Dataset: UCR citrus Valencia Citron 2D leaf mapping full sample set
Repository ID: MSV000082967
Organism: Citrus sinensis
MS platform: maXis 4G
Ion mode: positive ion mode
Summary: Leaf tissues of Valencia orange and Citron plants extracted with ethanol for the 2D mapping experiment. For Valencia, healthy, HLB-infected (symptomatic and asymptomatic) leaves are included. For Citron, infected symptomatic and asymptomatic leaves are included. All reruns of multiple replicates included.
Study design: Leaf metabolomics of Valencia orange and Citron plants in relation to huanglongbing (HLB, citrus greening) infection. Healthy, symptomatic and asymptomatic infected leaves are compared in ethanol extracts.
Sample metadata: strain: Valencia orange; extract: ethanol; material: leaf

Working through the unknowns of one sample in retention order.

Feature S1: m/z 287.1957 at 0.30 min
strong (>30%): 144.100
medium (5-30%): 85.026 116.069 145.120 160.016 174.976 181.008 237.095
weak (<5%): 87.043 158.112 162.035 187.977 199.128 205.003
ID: Tentative composition C14H27N2O4+.
Peak formulas, by exact mass: 144.100 C7H14NO2+; 116.069 C5H10NO2+; 87.043 C4H7O2+

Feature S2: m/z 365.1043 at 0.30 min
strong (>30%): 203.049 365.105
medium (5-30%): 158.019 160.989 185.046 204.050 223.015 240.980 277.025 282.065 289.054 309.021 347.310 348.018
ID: Ion C12H22NaO11+, likely [M+Na]+ of C12H22O11; structure open.

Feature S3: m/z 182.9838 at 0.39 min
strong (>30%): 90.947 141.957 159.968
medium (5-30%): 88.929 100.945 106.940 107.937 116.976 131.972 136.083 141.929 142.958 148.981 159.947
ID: Likely inorganic or metal-containing ion.

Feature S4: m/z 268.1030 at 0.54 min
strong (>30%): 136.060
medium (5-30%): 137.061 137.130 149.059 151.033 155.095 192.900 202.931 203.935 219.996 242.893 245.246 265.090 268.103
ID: Tentative composition C10H14N5O4+.
Candidates for C10H13N5O4 [M+H]+, with the chance of each: 26% Adenosine, Nc1ncnc2c1ncn2C1OC(CO)C(O)C1O; 74% not listed

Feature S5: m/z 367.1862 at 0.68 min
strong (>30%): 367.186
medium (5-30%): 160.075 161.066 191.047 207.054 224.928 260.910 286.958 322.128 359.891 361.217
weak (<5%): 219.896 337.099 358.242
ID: Composition C18H27N2O6+; not identified further. This scan alone may not settle the call.

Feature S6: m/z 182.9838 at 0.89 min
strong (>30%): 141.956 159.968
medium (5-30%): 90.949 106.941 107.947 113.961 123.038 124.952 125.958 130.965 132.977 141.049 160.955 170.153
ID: Likely inorganic or metal-containing ion.

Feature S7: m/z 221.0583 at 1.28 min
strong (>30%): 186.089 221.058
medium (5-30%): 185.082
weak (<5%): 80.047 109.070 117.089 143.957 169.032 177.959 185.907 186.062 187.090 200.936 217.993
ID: Tentative composition C10H10ClN4+.
Peak formulas, by exact mass: 221.058 precursor; 185.082 C10H9N4+

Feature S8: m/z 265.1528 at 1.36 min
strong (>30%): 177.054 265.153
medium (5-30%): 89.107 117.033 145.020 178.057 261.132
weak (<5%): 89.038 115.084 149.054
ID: [M+H]+ of C14H20N2O3; a weak lead is Feruloylputrescine, COc1cc(C=CC(=O)NCCCCN)ccc1O or something close to it. This scan alone may not settle the call.
Peak formulas, by exact mass: 265.153 precursor; 177.054 C10H9O3+; 117.033 C8H5O+; 89.107 C4H13N2+; 89.038 C7H5+
Candidates for C14H20N2O3 [M+H]+, with the chance of each: 39% Feruloylputrescine, COc1cc(C=CC(=O)NCCCCN)ccc1O; 8% COc1ccc(C=CC(=O)NCCCCN)cc1O; 53% not listed

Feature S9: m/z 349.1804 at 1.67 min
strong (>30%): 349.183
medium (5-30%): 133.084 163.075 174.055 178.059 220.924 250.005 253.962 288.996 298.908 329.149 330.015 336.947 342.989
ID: Tentative composition C14H30NaO8+. Another ion of the same compound would help confirm this.

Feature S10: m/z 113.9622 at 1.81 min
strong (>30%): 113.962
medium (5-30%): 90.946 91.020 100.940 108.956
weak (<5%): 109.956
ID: Likely inorganic or metal-containing ion. This scan alone may not settle the call.

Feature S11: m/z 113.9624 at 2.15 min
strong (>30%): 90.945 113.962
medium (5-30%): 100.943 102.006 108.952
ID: Probably not a sample metabolite as such: iron adduct ion, FeC2H4NO+. This scan alone may not settle the call.

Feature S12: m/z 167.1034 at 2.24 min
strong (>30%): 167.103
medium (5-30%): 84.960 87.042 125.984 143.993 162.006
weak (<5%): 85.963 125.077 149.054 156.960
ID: Tentative composition C6H11N6+. This scan alone may not settle the call.

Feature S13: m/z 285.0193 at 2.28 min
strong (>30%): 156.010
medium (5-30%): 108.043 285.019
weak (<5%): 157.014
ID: [M+H]+ of C10H9ClN4O2S, probably Sulfachloropyridazine, Nc1ccc(S(=O)(=O)Nc2ccc(Cl)nn2)cc1.
Peak formulas, by exact mass: 285.019 precursor; 156.010 C6H6NO2S+ (*S(=O)(=O)c1ccc(N)cc1); 108.043 C6H6NO+
Candidates for C10H9ClN4O2S [M+H]+, with the chance of each: 88% Sulfachloropyridazine, Nc1ccc(S(=O)(=O)Nc2ccc(Cl)nn2)cc1; 4% Sulfaclozine, Nc1ccc(S(=O)(=O)Nc2cncc(Cl)n2)cc1; 8% not listed

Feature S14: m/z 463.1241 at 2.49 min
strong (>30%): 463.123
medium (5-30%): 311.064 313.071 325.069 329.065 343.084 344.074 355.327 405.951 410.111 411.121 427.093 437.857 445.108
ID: Tentative composition C22H23O11+.

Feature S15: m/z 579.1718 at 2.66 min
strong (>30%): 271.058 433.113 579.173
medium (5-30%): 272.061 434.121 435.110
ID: [M+H]+ of C27H30O14; a weak lead is Isorhoifolin, CC1OC(OCC2OC(Oc3cc(O)c4c(=O)cc(-c5ccc(O)cc5)oc4c3)C(O)C(O)C2O)C(O)C(O)C1O or something close to it.
Peak formulas, by exact mass: 579.173 precursor; 433.113 C21H21O10+; 271.058 C15H11O5+
Candidates for C27H30O14 [M+H]+, with the chance of each: 66% Isorhoifolin, CC1OC(OCC2OC(Oc3cc(O)c4c(=O)cc(-c5ccc(O)cc5)oc4c3)C(O)C(O)C2O)C(O)C(O)C1O; 34% not listed

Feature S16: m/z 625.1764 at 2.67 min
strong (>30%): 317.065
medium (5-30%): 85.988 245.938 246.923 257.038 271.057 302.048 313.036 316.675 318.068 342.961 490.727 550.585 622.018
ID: Composition C28H33O16+; not identified further.

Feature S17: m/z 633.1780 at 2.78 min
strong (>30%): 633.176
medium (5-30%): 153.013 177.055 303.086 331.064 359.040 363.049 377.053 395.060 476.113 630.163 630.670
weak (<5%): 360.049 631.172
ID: Tentative composition C28H34NaO15+.
Peak formulas, by exact mass: 363.049 C18H12NaO7+; 303.086 C16H15O6+; 177.055 C10H9O3+
Candidates for C28H34O15 [M+Na]+, with the chance of each: 10% Hesperidin, COc1ccc(C2CC(=O)c3c(O)cc(OC4OC(COC5OC(C)C(O)C(O)C5O)C(O)C(O)C4O)cc3O2)cc1O; 5% COc1cc(O)cc(C2CC(=O)c3c(O)cc(OC4OC(CO)C(O)C(O)C4OC4OC(C)C(O)C(O)C4O)cc3O2)c1; 5% COc1ccc(C2CC(=O)c3c(O)cc(OC4OC(CO)C(OC5OC(C)C(O)C(O)C5O)C(O)C4O)cc3O2)cc1O; 5% COc1ccc(C2CC(=O)c3c(O)cc(OC4OCC(O)(COC5OC(C)C(O)C(O)C5O)C(O)C4O)cc3O2)cc1O; 5% COc1ccc(C2Oc3cc(O)cc(O)c3C=C2OC2OC(COC3OC(C)C(O)C(O)C3O)C(O)C(O)C2O)cc1O; 70% not listed

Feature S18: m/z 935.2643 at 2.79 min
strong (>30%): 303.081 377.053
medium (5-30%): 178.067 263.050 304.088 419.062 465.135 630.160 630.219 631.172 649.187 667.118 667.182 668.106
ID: Tentative composition C39H51O26+.
Peak formulas, by exact mass: 667.182 C30H35O17+; 631.172 C23H35O20+; 377.053 C10H17O15+

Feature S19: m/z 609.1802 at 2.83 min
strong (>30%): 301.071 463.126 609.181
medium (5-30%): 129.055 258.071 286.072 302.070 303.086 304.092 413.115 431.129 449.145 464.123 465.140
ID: [M+H]+ of C28H32O15; a weak lead is Diosmin, COc1ccc(-c2cc(=O)c3c(O)cc(OC4OC(COC5OC(C)C(O)C(O)C5O)C(O)C(O)C4O)cc3o2)cc1O or something close to it.
Peak formulas, by exact mass: 609.181 precursor; 465.140 C22H25O11+; 463.126 C22H23O11+; 449.145 C22H25O10+; 431.129 C22H23O9+; 303.086 C16H15O6+; 301.071 C16H13O6+; 129.055 C6H9O3+
Candidates for C28H32O15 [M+H]+, with the chance of each: 66% Diosmin, COc1ccc(-c2cc(=O)c3c(O)cc(OC4OC(COC5OC(C)C(O)C(O)C5O)C(O)C(O)C4O)cc3o2)cc1O; 4% Diosmetin-7-O-neohesperidoside, COc1ccc(-c2cc(=O)c3c(O)cc(OC4OC(CO)C(O)C(O)C4OC4OC(C)C(O)C(O)C4O)cc3o2)cc1O; 30% not listed

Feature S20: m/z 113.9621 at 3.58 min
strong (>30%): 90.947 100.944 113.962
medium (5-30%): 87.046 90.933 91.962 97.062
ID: Likely inorganic or metal-containing ion. This scan alone may not settle the call.

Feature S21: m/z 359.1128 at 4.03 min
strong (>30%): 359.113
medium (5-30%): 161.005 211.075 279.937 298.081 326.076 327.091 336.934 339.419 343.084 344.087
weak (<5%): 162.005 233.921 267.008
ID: Composition C19H19O7+; not identified further. This scan alone may not settle the call.

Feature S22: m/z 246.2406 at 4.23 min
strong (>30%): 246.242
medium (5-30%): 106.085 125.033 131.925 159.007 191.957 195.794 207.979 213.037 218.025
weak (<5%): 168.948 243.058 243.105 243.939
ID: Tentative composition C14H32NO2+. This scan alone may not settle the call.

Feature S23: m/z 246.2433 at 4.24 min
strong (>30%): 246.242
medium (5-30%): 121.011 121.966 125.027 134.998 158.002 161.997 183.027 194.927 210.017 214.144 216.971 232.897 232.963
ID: Composition C14H32NO2+; not identified further. This scan alone may not settle the call.

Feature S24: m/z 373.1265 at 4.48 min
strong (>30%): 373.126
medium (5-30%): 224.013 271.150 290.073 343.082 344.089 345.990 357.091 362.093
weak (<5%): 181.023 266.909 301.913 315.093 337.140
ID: Composition C20H21O7+; not identified further. This scan alone may not settle the call.

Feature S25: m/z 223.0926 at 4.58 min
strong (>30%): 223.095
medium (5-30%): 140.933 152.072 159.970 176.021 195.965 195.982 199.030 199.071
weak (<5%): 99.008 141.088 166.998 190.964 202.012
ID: Tentative composition C10H16NaO4+. Another ion of the same compound would help confirm this.

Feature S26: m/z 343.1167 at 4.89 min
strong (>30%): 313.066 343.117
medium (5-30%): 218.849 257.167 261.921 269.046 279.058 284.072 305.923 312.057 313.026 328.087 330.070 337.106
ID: Composition C19H19O6+; not identified further. This scan alone may not settle the call.

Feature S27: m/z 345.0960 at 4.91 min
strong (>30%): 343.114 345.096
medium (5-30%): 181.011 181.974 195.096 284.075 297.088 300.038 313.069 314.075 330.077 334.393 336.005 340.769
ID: Ion C18H17O7+, likely [M+H]+ of C18H16O7; structure open.

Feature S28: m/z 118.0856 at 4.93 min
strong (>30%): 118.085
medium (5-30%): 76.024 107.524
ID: Composition C5H12NO2+; not identified further. This scan alone may not settle the call.

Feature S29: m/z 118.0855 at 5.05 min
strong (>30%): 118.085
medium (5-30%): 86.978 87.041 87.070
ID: Composition C5H12NO2+; not identified further. This scan alone may not settle the call.
